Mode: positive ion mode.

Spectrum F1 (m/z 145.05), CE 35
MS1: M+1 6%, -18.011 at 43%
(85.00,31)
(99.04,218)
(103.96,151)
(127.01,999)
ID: Best ion formula, uncertain: C6H9O4+. This spectrum alone may not be enough to confirm it. It comes off at 23.7 min.

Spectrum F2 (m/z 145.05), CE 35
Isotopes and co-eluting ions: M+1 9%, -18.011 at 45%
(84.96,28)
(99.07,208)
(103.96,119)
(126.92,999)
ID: Best ion formula, uncertain: C6H9O4+. This spectrum alone may not be enough to confirm it. It comes off at 24.1 min.

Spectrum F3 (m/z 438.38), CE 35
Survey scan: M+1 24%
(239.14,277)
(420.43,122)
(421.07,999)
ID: Best ion formula, uncertain: C23H52NO6+. This spectrum alone may not be enough to confirm it. It comes off at 22.9 min.

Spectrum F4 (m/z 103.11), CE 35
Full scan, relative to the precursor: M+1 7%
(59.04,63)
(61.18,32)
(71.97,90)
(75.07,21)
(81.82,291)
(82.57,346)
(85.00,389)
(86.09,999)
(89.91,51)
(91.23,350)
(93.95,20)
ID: Best ion formula, uncertain: C6H15O+. This spectrum alone may not be enough to confirm it. It comes off at 24.4 min.

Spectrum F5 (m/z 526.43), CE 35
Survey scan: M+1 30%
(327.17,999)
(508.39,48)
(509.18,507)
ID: Best ion formula, uncertain: C27H60NO8+. This spectrum alone may not be enough to confirm it. It comes off at 22.7 min.

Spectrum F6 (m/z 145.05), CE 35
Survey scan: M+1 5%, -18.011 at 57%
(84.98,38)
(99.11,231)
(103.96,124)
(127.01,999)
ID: Best ion formula, uncertain: C6H9O4+. This spectrum alone may not be enough to confirm it. It comes off at 24.0 min.

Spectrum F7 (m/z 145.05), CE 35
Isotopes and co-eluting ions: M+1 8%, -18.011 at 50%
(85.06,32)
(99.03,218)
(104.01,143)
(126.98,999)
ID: Best ion formula, uncertain: C6H9O4+. This spectrum alone may not be enough to confirm it. It comes off at 23.9 min.

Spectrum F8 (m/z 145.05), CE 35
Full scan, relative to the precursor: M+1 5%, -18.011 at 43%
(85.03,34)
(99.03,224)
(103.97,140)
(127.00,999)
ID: Best ion formula, uncertain: C6H9O4+. This spectrum alone may not be enough to confirm it. It comes off at 23.7 min.

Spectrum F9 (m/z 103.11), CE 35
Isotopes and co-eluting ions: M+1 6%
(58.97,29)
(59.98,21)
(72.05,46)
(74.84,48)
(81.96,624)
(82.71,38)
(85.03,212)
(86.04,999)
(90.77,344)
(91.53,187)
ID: Best ion formula, uncertain: C6H15O+. This spectrum alone may not be enough to confirm it. It comes off at 24.4 min.

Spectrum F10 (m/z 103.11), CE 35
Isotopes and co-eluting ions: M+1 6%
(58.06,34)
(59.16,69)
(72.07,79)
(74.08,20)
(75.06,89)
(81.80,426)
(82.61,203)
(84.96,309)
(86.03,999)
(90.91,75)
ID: Best ion formula, uncertain: C6H15O+. This spectrum alone may not be enough to confirm it. It comes off at 24.1 min.

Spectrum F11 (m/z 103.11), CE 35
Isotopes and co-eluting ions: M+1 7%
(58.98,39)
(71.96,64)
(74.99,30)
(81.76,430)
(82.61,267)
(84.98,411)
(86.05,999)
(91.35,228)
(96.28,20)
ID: Best ion formula, uncertain: C6H15O+. This spectrum alone may not be enough to confirm it. It comes off at 24.3 min.

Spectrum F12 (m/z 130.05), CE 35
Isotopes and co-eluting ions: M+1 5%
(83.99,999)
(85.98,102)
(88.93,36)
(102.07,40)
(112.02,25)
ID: Best ion formula, uncertain: C5H8NO3+. This spectrum alone may not be enough to confirm it. It comes off at 23.7 min.

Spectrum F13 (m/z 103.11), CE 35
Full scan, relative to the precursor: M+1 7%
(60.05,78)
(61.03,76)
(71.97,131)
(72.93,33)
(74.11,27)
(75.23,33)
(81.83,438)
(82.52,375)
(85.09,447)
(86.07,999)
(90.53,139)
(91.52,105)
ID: Best ion formula, uncertain: C6H15O+. This spectrum alone may not be enough to confirm it. It comes off at 24.2 min.

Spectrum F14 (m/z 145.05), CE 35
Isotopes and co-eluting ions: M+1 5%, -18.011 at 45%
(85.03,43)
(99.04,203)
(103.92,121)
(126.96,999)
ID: Best ion formula, uncertain: C6H9O4+. This spectrum alone may not be enough to confirm it. It comes off at 23.9 min.

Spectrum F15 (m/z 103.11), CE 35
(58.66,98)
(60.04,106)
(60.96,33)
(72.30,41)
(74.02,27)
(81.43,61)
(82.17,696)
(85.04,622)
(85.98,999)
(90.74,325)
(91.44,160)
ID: Best ion formula, uncertain: C6H15O+. This spectrum alone may not be enough to confirm it. The spectrum may be mixed. It comes off at 24.2 min.

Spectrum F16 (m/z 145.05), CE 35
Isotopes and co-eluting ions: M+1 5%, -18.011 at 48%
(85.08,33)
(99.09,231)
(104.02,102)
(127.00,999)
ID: Best ion formula, uncertain: C6H9O4+. This spectrum alone may not be enough to confirm it. It comes off at 24.3 min.

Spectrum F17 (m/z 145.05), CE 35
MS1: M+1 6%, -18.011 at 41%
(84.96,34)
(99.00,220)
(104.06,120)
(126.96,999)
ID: Best ion formula, uncertain: C6H9O4+. This spectrum alone may not be enough to confirm it. It comes off at 24.2 min.

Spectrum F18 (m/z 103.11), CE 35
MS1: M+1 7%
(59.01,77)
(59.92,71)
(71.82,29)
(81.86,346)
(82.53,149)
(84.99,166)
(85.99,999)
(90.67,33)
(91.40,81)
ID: Best ion formula, uncertain: C6H15O+. This spectrum alone may not be enough to confirm it. It comes off at 24.1 min.

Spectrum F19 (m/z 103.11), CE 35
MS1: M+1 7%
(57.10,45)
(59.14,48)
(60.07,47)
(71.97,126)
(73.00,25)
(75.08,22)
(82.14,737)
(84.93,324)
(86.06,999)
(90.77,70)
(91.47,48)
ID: Best ion formula, uncertain: C6H15O+. This spectrum alone may not be enough to confirm it. It comes off at 24.3 min.

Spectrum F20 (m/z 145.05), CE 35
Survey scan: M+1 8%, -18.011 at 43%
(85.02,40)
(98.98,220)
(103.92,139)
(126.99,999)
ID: Best ion formula, uncertain: C6H9O4+. This spectrum alone may not be enough to confirm it. It comes off at 23.8 min.

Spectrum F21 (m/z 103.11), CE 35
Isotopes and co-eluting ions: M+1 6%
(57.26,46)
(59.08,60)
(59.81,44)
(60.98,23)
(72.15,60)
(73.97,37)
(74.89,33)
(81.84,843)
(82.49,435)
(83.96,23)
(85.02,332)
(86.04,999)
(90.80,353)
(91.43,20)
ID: Best ion formula, uncertain: C6H15O+. This spectrum alone may not be enough to confirm it. It comes off at 24.2 min.

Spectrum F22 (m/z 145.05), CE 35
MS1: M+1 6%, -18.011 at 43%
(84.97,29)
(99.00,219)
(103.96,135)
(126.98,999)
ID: Best ion formula, uncertain: C6H9O4+. This spectrum alone may not be enough to confirm it. It comes off at 23.8 min.

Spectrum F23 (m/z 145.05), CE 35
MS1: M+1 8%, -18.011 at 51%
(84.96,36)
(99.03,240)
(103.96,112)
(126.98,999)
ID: Best ion formula, uncertain: C6H9O4+. This spectrum alone may not be enough to confirm it. It comes off at 24.3 min.

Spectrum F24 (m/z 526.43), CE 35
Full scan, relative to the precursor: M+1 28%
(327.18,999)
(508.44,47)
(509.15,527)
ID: Best ion formula, uncertain: C27H60NO8+. This spectrum alone may not be enough to confirm it. It comes off at 22.7 min.

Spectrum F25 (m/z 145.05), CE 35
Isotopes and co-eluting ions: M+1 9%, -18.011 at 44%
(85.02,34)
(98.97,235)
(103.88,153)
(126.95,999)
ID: Best ion formula, uncertain: C6H9O4+. This spectrum alone may not be enough to confirm it. It comes off at 23.6 min.
